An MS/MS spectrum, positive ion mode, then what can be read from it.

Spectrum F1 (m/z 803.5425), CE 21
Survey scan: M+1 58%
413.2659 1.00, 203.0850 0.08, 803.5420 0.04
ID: Best ion formula, uncertain: C48H76NaO8+. Class: Steroids and steroid derivatives. Retention 27.1 min.
Peak assignments: 203.0850: C16H11+; 413.2659: C24H38NaO4+; 803.5420: C48H76NaO8+ (precursor)

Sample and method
Source: Homo sapiens; human cytomegalovirus
MS platform: Thermo Orbitrap Exploris 240
Study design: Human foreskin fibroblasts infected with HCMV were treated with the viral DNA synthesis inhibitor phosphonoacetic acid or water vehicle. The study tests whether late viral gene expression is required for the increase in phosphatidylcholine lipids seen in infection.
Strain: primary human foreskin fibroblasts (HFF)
Material: cultured primary fibroblast cells
Treatment: HCMV infection with vehicle (water)
Method: positive mode, reversed phase C18
Time: 72 hours post infection
Project: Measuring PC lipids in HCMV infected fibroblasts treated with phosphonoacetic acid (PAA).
